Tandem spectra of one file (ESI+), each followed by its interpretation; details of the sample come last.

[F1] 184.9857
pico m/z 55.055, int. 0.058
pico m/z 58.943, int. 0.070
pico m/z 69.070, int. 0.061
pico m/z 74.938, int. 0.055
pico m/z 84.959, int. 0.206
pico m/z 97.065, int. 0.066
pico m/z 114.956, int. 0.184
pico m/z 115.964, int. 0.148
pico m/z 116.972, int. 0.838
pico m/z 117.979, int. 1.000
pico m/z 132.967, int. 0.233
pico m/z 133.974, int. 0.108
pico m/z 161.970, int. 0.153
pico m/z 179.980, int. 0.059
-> Reads as inorganic or metal-containing ion. Confidence 0.80. Observed at 5.1 min.

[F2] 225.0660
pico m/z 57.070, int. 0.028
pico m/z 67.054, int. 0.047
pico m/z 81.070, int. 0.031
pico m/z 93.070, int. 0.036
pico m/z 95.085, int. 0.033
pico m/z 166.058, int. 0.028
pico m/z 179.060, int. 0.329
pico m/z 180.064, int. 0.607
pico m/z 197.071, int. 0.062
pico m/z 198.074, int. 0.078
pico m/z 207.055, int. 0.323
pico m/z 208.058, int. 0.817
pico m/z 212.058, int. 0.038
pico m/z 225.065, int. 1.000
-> Likely phenazine-1-carboxylic acid, O=C(O)c1cccc2nc3ccccc3nc12 (C13H8N2O2, [M+H]+). Observed at 5.1 min.

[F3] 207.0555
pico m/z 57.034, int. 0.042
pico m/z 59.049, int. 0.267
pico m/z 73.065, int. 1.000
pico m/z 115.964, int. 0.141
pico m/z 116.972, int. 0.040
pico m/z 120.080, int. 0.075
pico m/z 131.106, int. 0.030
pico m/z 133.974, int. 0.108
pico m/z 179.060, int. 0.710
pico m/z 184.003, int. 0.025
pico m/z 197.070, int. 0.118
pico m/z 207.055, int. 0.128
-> Composition C13H7N2O+; not identified further. Some main peaks are unassigned, so the spectrum may be mixed. Observed at 5.1 min.

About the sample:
MS platform: Q Exactive
This injection: run type: blank
Title: P aeruginosa specialized metabolome
Keywords: cystic fibrosis, pseudomonas
